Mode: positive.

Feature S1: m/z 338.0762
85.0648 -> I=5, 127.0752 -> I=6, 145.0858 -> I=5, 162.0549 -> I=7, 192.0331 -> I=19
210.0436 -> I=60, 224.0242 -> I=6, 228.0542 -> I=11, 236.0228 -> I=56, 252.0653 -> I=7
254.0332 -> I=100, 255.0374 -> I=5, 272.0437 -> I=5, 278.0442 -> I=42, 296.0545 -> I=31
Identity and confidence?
Low-mass fragments fit 145.0858 C7H13O3+, 127.0752 C7H11O2+, 85.0648 C5H9O+. tR 1.3 min.

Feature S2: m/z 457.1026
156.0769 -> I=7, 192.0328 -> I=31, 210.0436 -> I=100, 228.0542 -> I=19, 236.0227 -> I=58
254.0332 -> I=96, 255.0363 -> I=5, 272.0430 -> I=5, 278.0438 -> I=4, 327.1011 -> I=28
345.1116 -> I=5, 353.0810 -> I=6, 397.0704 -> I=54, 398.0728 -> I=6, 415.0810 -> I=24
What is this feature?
Candidate ion formulas, none certain: C17H21N4O9S+, score 0.15. tR 1.3 min.

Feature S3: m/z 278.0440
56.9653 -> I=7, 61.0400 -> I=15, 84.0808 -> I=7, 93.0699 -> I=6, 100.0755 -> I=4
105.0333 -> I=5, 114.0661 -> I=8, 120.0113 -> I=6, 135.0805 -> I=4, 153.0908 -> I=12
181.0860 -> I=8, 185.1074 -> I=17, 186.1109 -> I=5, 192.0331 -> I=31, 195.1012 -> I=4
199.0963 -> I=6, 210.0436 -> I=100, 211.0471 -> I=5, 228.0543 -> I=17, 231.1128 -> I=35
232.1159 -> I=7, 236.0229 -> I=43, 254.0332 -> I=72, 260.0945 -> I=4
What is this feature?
Low-mass fragments fit 114.0661 C4H8N3O+, 93.0699 C7H9+, 84.0808 C5H10N+. tR 1.3 min.

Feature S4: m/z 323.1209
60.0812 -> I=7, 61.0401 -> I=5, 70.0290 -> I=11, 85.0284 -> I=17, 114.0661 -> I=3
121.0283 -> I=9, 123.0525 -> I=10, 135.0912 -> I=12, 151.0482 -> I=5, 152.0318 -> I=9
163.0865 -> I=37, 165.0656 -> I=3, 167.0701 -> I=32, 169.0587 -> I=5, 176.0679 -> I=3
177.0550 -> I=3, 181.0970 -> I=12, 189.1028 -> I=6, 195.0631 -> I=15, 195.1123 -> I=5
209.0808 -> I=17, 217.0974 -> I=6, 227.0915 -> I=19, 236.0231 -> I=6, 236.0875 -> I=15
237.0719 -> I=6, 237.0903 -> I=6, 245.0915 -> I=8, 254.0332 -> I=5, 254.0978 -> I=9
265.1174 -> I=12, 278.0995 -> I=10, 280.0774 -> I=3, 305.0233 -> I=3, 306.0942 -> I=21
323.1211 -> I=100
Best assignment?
Likely formula C13H20N2O6 ([M+Na]+, ion C13H20N2NaO6+). This scan alone may not settle the call. tR 1.3 min.
Fragment ions: 323.1211 = C13H20N2NaO6+ precursor; 306.0942 = C13H17NNaO6+ (loss of NH3); 278.0995 = C12H17NNaO5+ (loss of CH3NO); 265.1174 = C13H17N2O4+ (loss of H3NaO2); 245.0915 = C13H13N2O3+ (loss of H7NaO3); 227.0915 = C11H15O5+ (loss of C2H5N2NaO); 217.0974 = C12H13N2O2+; 209.0808 = C11H13O4+; 195.1123 = C10H15N2O2+; 195.0631 = C8H12NaO4+; 189.1028 = C11H13N2O+; 181.0970 = C9H13N2O2+; 177.0550 = C10H9O3+; 176.0679 = C8H11NNaO2+; 169.0587 = C5H10N2NaO3+; 167.0701 = C9H11O3+; 165.0656 = C8H9N2O2+; 163.0865 = C9H11N2O+; 152.0318 = C5H7NNaO3+; 151.0482 = C5H8N2NaO2+; 135.0912 = C8H11N2+; 123.0525 = C4H8N2NaO+; 121.0283 = C7H5O2+; 85.0284 = C4H5O2+; 70.0290 = C3H4NO+; 60.0812 = C3H10N+

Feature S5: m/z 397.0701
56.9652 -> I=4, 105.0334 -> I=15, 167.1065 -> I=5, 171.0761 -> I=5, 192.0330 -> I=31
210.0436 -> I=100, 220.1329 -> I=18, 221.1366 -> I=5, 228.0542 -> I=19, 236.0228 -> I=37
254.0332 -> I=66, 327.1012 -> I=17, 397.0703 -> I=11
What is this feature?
Candidate ion formulas, none certain: C16H17N2O8S+, score 0.57. The first would be C16H16N2O8S as [M+H]+. Under C16H17N2O8S+: fragment formulas: 254.0332 C7H12NO7S+, 236.0228 C7H10NO6S+, 210.0436 C6H12NO5S+, 192.0330 C6H10NO4S+, 171.0761 C7H11N2O3+, 105.0334 C7H5O+. tR 1.3 min.

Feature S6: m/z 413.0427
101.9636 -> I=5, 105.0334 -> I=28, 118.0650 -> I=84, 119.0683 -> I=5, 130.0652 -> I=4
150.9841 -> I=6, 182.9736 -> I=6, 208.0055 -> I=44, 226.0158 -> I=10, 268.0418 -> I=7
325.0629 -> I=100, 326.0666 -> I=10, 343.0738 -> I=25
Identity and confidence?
Probably not a sample metabolite as such: iron adduct ion, FeC18H17N2O6+. tR 1.3 min.

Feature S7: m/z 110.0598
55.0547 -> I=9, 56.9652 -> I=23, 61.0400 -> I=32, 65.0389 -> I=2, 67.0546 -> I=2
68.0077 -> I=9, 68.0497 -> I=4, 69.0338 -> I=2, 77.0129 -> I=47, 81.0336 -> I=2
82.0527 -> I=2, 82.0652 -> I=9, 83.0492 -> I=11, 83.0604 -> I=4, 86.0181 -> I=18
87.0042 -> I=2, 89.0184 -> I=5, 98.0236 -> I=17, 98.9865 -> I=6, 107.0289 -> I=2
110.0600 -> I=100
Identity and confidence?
Ion formula probably C6H8NO+. Much of the strong signal is not assigned to this ion. tR 1.3 min.

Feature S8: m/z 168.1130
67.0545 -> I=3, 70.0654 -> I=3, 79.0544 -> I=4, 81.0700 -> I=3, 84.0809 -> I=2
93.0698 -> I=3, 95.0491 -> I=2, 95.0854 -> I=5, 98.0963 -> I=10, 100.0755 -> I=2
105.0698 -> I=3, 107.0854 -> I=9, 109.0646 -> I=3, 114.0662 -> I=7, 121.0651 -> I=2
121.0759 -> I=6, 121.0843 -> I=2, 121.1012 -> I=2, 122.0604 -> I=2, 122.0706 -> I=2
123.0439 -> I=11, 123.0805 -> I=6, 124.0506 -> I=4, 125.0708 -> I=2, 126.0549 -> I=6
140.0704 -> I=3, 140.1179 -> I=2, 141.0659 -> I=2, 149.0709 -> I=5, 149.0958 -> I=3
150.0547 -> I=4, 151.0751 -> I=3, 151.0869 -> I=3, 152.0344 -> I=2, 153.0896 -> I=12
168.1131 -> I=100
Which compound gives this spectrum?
Likely formula C8H13N3O ([M+H]+, ion C8H14N3O+). tR 1.3 min.
Fragment ions: 168.1131 = C8H14N3O+ precursor; 153.0896 = C7H11N3O+•; 151.0869 = C8H11N2O+ (loss of NH3); 140.1179 = C7H14N3+ (loss of CO); 125.0708 = C6H9N2O+ (loss of C2H5N); 124.0506 = C5H6N3O+ (loss of C3H8); 122.0706 = C6H8N3+ (loss of C2H6O); 122.0604 = C7H8NO+ (loss of CH6N2); 121.0759 = C7H9N2+ (loss of CH5NO); 114.0662 = C4H8N3O+ (loss of C4H6); 109.0646 = C7H9O+ (loss of CH5N3); 100.0755 = C5H10NO+ (loss of C3H4N2); 98.0963 = C6H12N+ (loss of C2H2N2O); 95.0854 = C7H11+ (loss of CH3N3O); 95.0491 = C6H7O+ (loss of C2H7N3); 93.0698 = C7H9+ (loss of CH5N3O); 84.0809 = C5H10N+ (loss of C3H4N2O); 81.0700 = C6H9+ (loss of C2H5N3O); 79.0544 = C6H7+ (loss of C2H7N3O); 70.0654 = C4H8N+ (loss of C4H6N2O); 67.0545 = C5H7+

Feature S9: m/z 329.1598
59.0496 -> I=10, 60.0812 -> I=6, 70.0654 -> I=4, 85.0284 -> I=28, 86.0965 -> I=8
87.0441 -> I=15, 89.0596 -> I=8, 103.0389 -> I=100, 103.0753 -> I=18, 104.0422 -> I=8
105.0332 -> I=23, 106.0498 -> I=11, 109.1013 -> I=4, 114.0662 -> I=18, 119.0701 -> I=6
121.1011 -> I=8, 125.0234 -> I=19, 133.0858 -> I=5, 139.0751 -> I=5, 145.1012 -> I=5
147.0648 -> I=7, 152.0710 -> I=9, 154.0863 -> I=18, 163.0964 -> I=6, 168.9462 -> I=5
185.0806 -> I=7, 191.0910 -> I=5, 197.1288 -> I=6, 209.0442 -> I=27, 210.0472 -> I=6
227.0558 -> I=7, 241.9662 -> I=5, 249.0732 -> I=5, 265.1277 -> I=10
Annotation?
Low-mass fragments fit 154.0863 C8H12NO2+, 152.0710 C8H10NO2+, 133.0858 C6H13O3+, 125.0234 C6H5O3+, 121.1011 C9H13+, 119.0701 C5H11O3+, 114.0662 C4H8N3O+, 106.0498 C3H8NO3+, 103.0753 C5H11O2+, 103.0389 C4H7O3+, 89.0596 C4H9O2+, 87.0441 C4H7O2+, 86.0965 C5H12N+, 85.0284 C4H5O2+, 60.0812 C3H10N+, 59.0496 C3H7O+. Commonly read as 85.0284 (the acylcarnitine marker), though other structures fit. tR 1.4 min.

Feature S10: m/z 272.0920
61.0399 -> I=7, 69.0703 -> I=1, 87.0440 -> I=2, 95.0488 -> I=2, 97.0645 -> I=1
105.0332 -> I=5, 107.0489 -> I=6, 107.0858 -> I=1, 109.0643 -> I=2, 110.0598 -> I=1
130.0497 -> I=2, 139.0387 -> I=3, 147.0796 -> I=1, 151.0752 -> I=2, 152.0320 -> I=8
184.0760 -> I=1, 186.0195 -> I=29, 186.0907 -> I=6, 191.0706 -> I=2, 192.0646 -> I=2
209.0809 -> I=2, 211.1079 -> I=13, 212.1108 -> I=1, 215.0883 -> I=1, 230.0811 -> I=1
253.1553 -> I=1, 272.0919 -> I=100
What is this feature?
Likely formula C10H19NO4S ([M+Na]+, ion C10H19NNaO4S+). Class: Carboxylic acids and derivatives. tR 1.4 min.
Fragment ions: 272.0919 = C10H19NNaO4S+ precursor; 230.0811 = C8H17NNaO3S+ (loss of C2H2O); 186.0195 = C5H9NNaO3S+ (loss of C5H10O); 184.0760 = C7H15NNaOS+ (loss of C3H4O3); 152.0320 = C5H7NNaO3+; 151.0752 = C9H11O2+; 147.0796 = C10H11O+; 139.0387 = C7H7O3+; 130.0497 = C5H8NO3+; 110.0598 = C6H8NO+; 109.0643 = C7H9O+; 107.0858 = C8H11+; 107.0489 = C7H7O+; 105.0332 = C7H5O+; 97.0645 = C6H9O+; 95.0488 = C6H7O+; 87.0440 = C4H7O2+; 69.0703 = C5H9+
Structure candidates for C10H19NO4S [M+Na]+, most likely first: N-acetylfelinine*, CC(=O)NC(CSC(C)(C)CCO)C(=O)O, p=38%; none of these, p=62%

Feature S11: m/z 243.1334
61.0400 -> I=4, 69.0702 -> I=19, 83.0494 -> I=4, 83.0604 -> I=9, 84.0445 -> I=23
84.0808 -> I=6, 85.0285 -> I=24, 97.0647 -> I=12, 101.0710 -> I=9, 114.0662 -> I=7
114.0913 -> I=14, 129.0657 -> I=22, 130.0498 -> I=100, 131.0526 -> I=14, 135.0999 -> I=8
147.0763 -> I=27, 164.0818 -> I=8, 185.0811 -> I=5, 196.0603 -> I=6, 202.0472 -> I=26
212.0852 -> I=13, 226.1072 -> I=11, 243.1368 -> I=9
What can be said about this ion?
Likely formula C11H18N2O4 ([M+H]+, ion C11H19N2O4+). Class: Carboxylic acids and derivatives. tR 1.4 min.
Fragment ions: 226.1072 = C11H16NO4+ (loss of NH3); 185.0811 = C9H13O4+ (loss of C2H6N2); 147.0763 = C5H11N2O3+ (loss of C6H8O); 130.0498 = C5H8NO3+; 129.0657 = C5H9N2O2+; 114.0913 = C6H12NO+; 101.0710 = C4H9N2O+; 97.0647 = C6H9O+; 85.0285 = C4H5O2+; 84.0808 = C5H10N+; 84.0445 = C4H6NO+; 83.0604 = C4H7N2+; 83.0494 = C5H7O+; 69.0702 = C5H9+

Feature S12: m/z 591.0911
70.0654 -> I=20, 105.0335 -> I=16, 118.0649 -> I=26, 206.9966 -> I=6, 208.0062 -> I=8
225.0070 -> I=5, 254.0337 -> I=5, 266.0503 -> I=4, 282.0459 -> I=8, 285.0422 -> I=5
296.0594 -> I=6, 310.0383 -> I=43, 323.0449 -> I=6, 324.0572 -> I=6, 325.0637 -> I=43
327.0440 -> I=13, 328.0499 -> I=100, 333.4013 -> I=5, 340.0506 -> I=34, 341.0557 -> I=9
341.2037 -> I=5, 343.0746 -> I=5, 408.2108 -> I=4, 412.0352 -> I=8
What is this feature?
Low-mass fragments fit 118.0649 C8H8N+, 70.0654 C4H8N+. Commonly read as 70.0654 (proline immonium), though other structures fit. tR 1.4 min.

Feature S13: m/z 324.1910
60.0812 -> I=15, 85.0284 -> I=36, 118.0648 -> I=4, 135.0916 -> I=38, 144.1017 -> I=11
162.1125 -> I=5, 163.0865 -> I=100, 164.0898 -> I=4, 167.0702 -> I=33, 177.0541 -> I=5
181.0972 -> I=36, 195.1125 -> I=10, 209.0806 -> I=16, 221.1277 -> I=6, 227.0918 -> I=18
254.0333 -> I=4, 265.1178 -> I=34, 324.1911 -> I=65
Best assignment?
Ion formula probably C16H26N3O4+. tR 1.4 min.
Fragment ions: 324.1911 = C16H26N3O4+ precursor; 265.1178 = C13H17N2O4+ (loss of C3H9N); 221.1277 = C12H17N2O2+; 209.0806 = C11H13O4+; 195.1125 = C10H15N2O2+; 181.0972 = C9H13N2O2+; 177.0541 = C10H9O3+; 167.0702 = C9H11O3+; 163.0865 = C9H11N2O+; 162.1125 = C7H16NO3+; 144.1017 = C7H14NO2+; 135.0916 = C8H11N2+; 118.0648 = C8H8N+; 85.0284 = C4H5O2+; 60.0812 = C3H10N+

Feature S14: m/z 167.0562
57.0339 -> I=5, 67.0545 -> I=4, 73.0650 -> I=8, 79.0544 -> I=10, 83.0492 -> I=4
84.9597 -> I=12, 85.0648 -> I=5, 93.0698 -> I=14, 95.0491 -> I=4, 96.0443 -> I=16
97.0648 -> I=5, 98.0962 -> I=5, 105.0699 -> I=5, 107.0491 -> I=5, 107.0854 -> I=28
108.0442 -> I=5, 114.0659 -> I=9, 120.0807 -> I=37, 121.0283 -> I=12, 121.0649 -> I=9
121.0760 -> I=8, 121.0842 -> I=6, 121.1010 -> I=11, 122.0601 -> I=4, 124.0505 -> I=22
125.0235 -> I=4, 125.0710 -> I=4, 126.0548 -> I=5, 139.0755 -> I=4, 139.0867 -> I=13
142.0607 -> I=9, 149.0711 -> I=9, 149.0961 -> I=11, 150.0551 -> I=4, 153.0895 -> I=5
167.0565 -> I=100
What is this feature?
Likely formula C6H6N4O2 ([M+H]+, ion C6H7N4O2+). tR 1.4 min.

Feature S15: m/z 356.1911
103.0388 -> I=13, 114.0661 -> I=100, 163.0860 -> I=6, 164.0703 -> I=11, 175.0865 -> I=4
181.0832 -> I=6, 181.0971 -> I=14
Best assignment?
Ion formula C14H30NO9+; adduct and structure open. This scan alone may not settle the call. tR 1.4 min.

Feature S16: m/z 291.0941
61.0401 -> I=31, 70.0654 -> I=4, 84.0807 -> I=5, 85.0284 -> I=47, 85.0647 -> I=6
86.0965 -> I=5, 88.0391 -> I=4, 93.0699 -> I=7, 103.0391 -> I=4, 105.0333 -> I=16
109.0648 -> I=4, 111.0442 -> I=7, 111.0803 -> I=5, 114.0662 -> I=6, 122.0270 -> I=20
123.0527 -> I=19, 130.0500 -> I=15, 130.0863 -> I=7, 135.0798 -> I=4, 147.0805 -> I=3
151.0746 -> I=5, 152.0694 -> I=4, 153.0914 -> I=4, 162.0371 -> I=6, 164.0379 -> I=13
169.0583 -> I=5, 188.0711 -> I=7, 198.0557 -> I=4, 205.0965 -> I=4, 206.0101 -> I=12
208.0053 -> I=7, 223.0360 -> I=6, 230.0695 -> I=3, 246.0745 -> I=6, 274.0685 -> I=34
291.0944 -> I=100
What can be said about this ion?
Losses from the precursor: NH3 to 274.0685. Low-mass fragments fit 153.0914 C9H13O2+, 130.0863 C6H12NO2+, 130.0500 C5H8NO3+, 114.0662 C4H8N3O+, 111.0442 C6H7O2+, 109.0648 C7H9O+, 103.0391 C4H7O3+, 93.0699 C7H9+, 88.0391 C3H6NO2+, 86.0965 C5H12N+, 85.0647 C5H9O+, 85.0284 C4H5O2+, 84.0807 C5H10N+, 70.0654 C4H8N+. Candidate ion formulas, none certain: C12H16N2NaO5+, score 0.09. tR 1.4 min.

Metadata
Sample origin: Homo sapiens
MS platform: Q Exactive
This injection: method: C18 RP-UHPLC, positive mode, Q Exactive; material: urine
Data set: IIN - Seed Urine Data
Keywords: Urine, Diabetes, Human
